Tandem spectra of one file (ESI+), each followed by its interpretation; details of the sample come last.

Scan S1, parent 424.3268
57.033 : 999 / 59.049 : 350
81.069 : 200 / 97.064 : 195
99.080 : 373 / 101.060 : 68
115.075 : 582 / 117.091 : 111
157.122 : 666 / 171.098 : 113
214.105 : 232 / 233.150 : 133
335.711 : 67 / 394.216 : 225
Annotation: Tentatively C=CCOCC(C)OCC(C)OCC(C)OCC(C)OCC(C)OCC(C)O (C21H42O7, [M+NH4]+). Likely class: Organooxygen compounds. Observed at 15.3 min.
Ranked candidates for C21H42O7 [M+NH4]+: C=CCOCC(C)OCC(C)OCC(C)OCC(C)OCC(C)OCC(C)O 60%; C=CCOC(C)COC(C)COC(C)COC(C)COC(C)COC(C)CO (in silico) 3%; none of these 37%
Fragment ions: 57.033 = C3H5O+; 59.049 = C3H7O+; 81.069 = C6H9+; 97.064 = C6H9O+; 99.080 = C6H11O+; 101.060 = C5H9O2+; 115.075 = C6H11O2+; 117.091 = C6H13O2+; 157.122 = C9H17O2+

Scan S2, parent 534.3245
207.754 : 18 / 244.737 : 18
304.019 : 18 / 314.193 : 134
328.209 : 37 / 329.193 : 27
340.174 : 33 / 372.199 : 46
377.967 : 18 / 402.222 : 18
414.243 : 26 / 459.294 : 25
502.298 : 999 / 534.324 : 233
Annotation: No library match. Tentative formulas, best first: C30H48NO5S+ (69% of fragment height). Losses from the precursor: CH4O to 502.298. Observed at 14.4 min.

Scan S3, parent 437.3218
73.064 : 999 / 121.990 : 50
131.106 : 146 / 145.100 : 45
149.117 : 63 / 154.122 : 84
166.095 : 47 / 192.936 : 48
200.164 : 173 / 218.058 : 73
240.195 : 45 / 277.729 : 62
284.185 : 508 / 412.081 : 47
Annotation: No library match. No confident formula. Fragments with one fitting formula: 154.122 C9H16NO+, 149.117 C7H17O3+, 131.106 C7H15O2+, 73.064 C4H9O+. Observed at 14.8 min.

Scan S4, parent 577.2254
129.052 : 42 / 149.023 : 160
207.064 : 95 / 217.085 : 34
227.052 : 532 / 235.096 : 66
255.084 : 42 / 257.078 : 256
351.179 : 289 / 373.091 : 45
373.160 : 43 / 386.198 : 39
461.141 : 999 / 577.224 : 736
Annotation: C27H38NaO12+; most likely C27H38O12 as [M+Na]+. No structure assigned. This scan alone may not settle the call. Observed at 14.6 min.
Fragment ions: 129.052 = C4H10NaO3+; 149.023 = C8H5O3+; 207.064 = C11H11O4+; 227.052 = C8H12NaO6+; 235.096 = C13H15O4+; 255.084 = C10H16NaO6+; 257.078 = C13H14NaO4+; 351.179 = C19H27O6+; 373.160 = C19H26NaO6+; 461.141 = C21H26NaO10+; 577.224 = C27H38NaO12+ precursor

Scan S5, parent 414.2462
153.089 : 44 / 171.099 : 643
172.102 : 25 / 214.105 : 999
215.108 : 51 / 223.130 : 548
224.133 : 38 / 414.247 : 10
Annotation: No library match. Tentative formulas, best first: C19H37NNaO7+ (83% of fragment height). Observed at 15.0 min.

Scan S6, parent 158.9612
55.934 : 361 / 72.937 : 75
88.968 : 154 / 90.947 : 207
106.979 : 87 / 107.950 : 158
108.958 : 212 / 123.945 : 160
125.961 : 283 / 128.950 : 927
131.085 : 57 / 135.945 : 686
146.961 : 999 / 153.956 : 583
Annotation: Reads as inorganic or metal-containing ion. Observed at 14.3 min.

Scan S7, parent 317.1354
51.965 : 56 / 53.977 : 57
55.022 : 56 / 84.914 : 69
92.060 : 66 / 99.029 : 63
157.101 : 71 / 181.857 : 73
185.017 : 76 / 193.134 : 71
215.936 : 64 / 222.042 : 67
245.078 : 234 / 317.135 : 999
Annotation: Best ion formula, uncertain: C16H22NaO5+. This scan alone may not settle the call. Observed at 14.5 min.

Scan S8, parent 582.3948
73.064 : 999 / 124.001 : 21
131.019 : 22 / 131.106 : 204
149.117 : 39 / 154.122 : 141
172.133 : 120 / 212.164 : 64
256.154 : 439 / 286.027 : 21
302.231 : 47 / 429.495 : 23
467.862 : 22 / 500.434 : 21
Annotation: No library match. No confident formula. Fragments with one fitting formula: 172.133 C9H18NO2+, 154.122 C9H16NO+, 131.106 C7H15O2+, 73.064 C4H9O+. Observed at 14.0 min.

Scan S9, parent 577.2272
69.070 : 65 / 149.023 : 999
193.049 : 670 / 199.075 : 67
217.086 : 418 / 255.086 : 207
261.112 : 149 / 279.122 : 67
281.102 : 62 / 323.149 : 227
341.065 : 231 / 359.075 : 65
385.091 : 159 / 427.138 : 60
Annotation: C29H37O12+; most likely C29H36O12 as [M+H]+. No structure assigned. Observed at 15.0 min.
Fragment ions: 69.070 = C5H9+; 149.023 = C8H5O3+; 193.049 = C10H9O4+; 199.075 = C13H11O2+; 217.086 = C13H13O3+; 255.086 = C12H15O6+; 261.112 = C15H17O4+; 279.122 = C15H19O5+; 281.102 = C14H17O6+; 323.149 = C17H23O6+; 341.065 = C18H13O7+; 359.075 = C18H15O8+; 385.091 = C20H17O8+; 427.138 = C23H23O8+

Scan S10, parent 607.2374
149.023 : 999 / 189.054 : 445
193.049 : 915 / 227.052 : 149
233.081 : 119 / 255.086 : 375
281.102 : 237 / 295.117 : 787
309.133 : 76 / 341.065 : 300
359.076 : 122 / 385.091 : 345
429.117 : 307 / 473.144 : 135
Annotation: Best ion formula, uncertain: C28H40NaO13+. This scan alone may not settle the call. Observed at 14.1 min.
Fragment ions: 149.023 = C8H5O3+; 189.054 = C11H9O3+; 193.049 = C10H9O4+; 227.052 = C8H12NaO6+; 233.081 = C13H13O4+; 255.086 = C12H15O6+; 281.102 = C14H17O6+; 295.117 = C15H19O6+; 309.133 = C16H21O6+

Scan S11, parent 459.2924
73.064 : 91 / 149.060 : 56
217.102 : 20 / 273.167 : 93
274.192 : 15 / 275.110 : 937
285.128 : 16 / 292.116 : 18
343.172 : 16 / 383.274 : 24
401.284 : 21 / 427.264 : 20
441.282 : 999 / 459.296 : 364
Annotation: C22H44NaO8+; most likely C22H44O8 as [M+Na]+. No structure assigned. Observed at 14.5 min.
Fragment ions: 73.064 = C4H9O+; 149.060 = C9H9O2+; 273.167 = C12H26NaO5+; 275.110 = C10H20NaO7+; 441.282 = C22H42NaO7+; 459.296 = C22H44NaO8+ precursor

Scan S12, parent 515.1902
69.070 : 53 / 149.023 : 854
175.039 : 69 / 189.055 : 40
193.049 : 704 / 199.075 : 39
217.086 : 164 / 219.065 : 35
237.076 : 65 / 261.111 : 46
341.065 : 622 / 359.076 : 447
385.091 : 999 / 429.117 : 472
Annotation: Best ion formula, uncertain: C27H31O10+. Observed at 14.5 min.
Fragment ions: 69.070 = C5H9+; 149.023 = C8H5O3+; 175.039 = C10H7O3+; 193.049 = C10H9O4+; 217.086 = C13H13O3+; 237.076 = C12H13O5+; 261.111 = C15H17O4+; 341.065 = C18H13O7+; 359.076 = C18H15O8+; 385.091 = C20H17O8+; 429.117 = C22H21O9+

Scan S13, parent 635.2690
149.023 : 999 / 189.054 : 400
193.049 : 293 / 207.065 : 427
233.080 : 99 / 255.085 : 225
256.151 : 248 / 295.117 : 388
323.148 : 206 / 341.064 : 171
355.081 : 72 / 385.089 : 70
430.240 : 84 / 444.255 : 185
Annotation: C32H43O13+; most likely C32H42O13 as [M+H]+. No structure assigned. Another ion of the same compound would help confirm this. Observed at 15.3 min.
Fragment ions: 149.023 = C8H5O3+; 189.054 = C11H9O3+; 193.049 = C10H9O4+; 207.065 = C11H11O4+; 233.080 = C13H13O4+; 255.085 = C12H15O6+; 295.117 = C15H19O6+; 323.148 = C17H23O6+; 341.064 = C18H13O7+; 355.081 = C19H15O7+

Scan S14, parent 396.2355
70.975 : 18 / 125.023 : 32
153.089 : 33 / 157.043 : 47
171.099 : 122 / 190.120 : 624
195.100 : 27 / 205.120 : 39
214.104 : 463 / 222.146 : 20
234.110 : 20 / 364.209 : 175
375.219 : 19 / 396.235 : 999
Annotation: C19H35NNaO6+; most likely C19H35NO6 as [M+Na]+. No structure assigned. Observed at 14.2 min.
Fragment ions: 125.023 = C6H5O3+; 153.089 = C7H14NaO2+; 171.099 = C7H16NaO3+; 190.120 = C10H17NNaO+; 205.120 = C11H18NaO2+; 214.104 = C8H17NNaO4+; 364.209 = C18H31NNaO5+; 396.235 = C19H35NNaO6+ precursor

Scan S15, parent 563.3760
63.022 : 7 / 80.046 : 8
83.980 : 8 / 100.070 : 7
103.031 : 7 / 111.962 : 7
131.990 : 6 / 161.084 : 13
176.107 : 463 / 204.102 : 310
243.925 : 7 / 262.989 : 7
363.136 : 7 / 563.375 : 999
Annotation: Best ion formula, uncertain: C27H56NaO10+. Another ion of the same compound would help confirm this. Observed at 14.2 min.

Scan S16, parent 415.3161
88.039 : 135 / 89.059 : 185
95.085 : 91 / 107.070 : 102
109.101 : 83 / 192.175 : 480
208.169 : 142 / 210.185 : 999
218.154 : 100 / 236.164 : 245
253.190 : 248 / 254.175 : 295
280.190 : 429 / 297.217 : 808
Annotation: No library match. Tentative formulas, best first: C22H43N2O5+ (78% of fragment height). Fragments with one fitting formula: 109.101 C8H13+, 107.070 C4H11O3+, 95.085 C7H11+, 89.059 C4H9O2+, 88.039 C3H6NO2+. Possible markers: 89.059 (polyethylene glycol unit). Observed at 15.2 min.

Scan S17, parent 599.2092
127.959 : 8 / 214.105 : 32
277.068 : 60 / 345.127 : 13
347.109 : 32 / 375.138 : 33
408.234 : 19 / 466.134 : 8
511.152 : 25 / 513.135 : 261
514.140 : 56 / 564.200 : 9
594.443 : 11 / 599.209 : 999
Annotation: Best ion formula, uncertain: C29H36NaO12+. This scan alone may not settle the call. Observed at 14.6 min.
Fragment ions: 277.068 = C12H14NaO6+; 347.109 = C16H20NaO7+; 513.135 = C24H26NaO11+; 599.209 = C29H36NaO12+ precursor

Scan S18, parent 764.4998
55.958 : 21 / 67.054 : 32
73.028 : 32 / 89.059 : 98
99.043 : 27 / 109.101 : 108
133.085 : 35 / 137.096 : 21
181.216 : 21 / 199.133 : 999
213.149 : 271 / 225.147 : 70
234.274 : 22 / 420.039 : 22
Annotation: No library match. No confident formula. Fragments with one fitting formula: 109.101 C8H13+, 89.059 C4H9O2+. Observed at 14.1 min.

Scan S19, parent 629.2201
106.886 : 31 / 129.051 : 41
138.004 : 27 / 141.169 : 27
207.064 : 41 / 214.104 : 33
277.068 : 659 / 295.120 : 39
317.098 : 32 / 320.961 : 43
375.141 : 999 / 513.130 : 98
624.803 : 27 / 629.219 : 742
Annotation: C30H38NaO13+; most likely C30H38O13 as [M+Na]+. No structure assigned. This scan alone may not settle the call. Observed at 14.0 min.
Fragment ions: 129.051 = C4H10NaO3+; 207.064 = C11H11O4+; 277.068 = C12H14NaO6+; 375.141 = C18H24NaO7+; 629.219 = C30H38NaO13+ precursor

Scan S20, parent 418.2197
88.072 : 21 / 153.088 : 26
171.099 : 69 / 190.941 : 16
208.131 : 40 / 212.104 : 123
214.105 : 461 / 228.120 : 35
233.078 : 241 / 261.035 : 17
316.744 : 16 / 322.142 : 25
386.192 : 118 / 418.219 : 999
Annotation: Best ion formula, uncertain: C21H33NNaO6+. Observed at 14.2 min.
Fragment ions: 153.088 = C7H14NaO2+; 171.099 = C7H16NaO3+; 208.131 = C10H19NNaO2+; 212.104 = C12H15NNaO+; 214.105 = C8H17NNaO4+; 228.120 = C9H19NNaO4+; 233.078 = C11H14NaO4+; 386.192 = C20H29NNaO5+; 418.219 = C21H33NNaO6+ precursor

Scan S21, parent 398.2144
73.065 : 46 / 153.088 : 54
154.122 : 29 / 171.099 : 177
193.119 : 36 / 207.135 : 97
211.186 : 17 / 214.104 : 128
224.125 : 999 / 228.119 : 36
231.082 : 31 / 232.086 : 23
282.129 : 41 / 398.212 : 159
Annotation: C18H33NNaO7+; most likely C18H33NO7 as [M+Na]+. No structure assigned. Observed at 14.3 min.
Fragment ions: 73.065 = C4H9O+; 153.088 = C7H14NaO2+; 171.099 = C7H16NaO3+; 207.135 = C11H20NaO2+; 214.104 = C8H17NNaO4+; 224.125 = C10H19NNaO3+; 398.212 = C18H33NNaO7+ precursor

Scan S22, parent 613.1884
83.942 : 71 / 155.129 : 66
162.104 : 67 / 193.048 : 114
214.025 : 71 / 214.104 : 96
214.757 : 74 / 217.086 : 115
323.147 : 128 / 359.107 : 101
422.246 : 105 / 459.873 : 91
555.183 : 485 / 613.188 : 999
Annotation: Composition C29H34NaO13+; not identified further. This scan alone may not settle the call. Observed at 15.2 min.

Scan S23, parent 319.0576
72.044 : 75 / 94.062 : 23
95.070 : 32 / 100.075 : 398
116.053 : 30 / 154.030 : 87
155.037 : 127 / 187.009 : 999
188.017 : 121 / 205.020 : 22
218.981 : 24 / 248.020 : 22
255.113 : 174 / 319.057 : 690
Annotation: C10H20N2NaO2S3+; most likely C10H20N2O2S3 as [M+Na]+. No structure assigned. Observed at 15.0 min.
Ranked candidates for C10H20N2O2S3 [M+Na]+: CCN(CC)C(=O)SSSC(=O)N(CC)CC (in silico) 20%; none of these 80%
Fragment ions: 72.044 = C3H6NO+; 100.075 = C5H10NO+; 154.030 = C5H9NNaOS+; 188.017 = C5H11NNaOS2+; 255.113 = C10H20N2NaO2S+; 319.057 = C10H20N2NaO2S3+ precursor

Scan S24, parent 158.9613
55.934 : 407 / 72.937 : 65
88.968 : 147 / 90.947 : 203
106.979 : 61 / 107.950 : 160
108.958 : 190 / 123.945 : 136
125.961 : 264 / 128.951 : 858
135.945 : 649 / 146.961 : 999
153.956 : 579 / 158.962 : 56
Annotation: Reads as inorganic or metal-containing ion. Observed at 15.1 min.

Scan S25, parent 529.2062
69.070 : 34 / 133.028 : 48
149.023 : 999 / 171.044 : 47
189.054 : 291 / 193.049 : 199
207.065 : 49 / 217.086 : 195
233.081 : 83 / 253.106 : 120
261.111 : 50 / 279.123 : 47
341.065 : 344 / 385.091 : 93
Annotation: Best ion formula, uncertain: C28H33O10+. Observed at 15.4 min.
Fragment ions: 133.028 = C8H5O2+; 149.023 = C8H5O3+; 171.044 = C11H7O2+; 189.054 = C11H9O3+; 193.049 = C10H9O4+; 207.065 = C11H11O4+; 217.086 = C13H13O3+; 233.081 = C13H13O4+; 253.106 = C13H17O5+; 261.111 = C15H17O4+; 279.123 = C15H19O5+; 341.065 = C18H13O7+; 385.091 = C20H17O8+

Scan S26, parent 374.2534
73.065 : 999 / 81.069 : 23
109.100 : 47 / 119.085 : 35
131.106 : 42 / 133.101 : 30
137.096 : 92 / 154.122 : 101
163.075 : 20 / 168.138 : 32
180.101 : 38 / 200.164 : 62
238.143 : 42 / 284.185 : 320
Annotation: C19H36NO6+; most likely C19H35NO6 as [M+H]+. No structure assigned. Observed at 14.8 min.
Fragment ions: 73.065 = C4H9O+; 109.100 = C8H13+; 131.106 = C7H15O2+; 137.096 = C9H13O+; 154.122 = C9H16NO+; 200.164 = C11H22NO2+; 284.185 = C15H26NO4+

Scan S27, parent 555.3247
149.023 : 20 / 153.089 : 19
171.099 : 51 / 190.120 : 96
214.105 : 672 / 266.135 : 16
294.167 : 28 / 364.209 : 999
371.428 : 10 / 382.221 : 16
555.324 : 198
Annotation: C26H48N2NaO9+; most likely C26H48N2O9 as [M+Na]+. No structure assigned. Observed at 14.4 min.
Fragment ions: 171.099 = C7H16NaO3+; 190.120 = C10H17NNaO+; 214.105 = C8H17NNaO4+; 364.209 = C18H31NNaO5+; 555.324 = C26H48N2NaO9+ precursor

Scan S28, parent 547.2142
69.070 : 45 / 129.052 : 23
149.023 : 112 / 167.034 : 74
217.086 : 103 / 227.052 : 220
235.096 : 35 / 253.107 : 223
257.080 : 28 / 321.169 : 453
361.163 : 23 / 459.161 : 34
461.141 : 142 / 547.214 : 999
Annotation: C26H36NaO11+; most likely C26H36O11 as [M+Na]+. No structure assigned. Observed at 15.2 min.
Fragment ions: 69.070 = C5H9+; 129.052 = C4H10NaO3+; 149.023 = C8H5O3+; 167.034 = C8H7O4+; 217.086 = C13H13O3+; 227.052 = C8H12NaO6+; 235.096 = C13H15O4+; 253.107 = C13H17O5+; 257.080 = C15H13O4+; 321.169 = C18H25O5+; 361.163 = C18H26NaO6+; 459.161 = C22H28NaO9+; 461.141 = C21H26NaO10+; 547.214 = C26H36NaO11+ precursor

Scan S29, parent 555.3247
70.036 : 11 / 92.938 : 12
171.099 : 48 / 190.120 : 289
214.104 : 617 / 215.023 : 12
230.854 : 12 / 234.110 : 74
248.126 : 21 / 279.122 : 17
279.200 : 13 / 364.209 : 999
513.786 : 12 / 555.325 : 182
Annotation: C26H48N2NaO9+; most likely C26H48N2O9 as [M+Na]+. No structure assigned. Observed at 15.2 min.
Fragment ions: 171.099 = C7H16NaO3+; 190.120 = C10H17NNaO+; 214.104 = C8H17NNaO4+; 234.110 = C11H17NNaO3+; 364.209 = C18H31NNaO5+; 555.325 = C26H48N2NaO9+ precursor

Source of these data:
MS platform: Q Exactive
Sample: run type: blank
Data set: Environmental MEtabolomics from SEASCAPE Ocean Seaspray Mesocosm Experiment 2019
Accession: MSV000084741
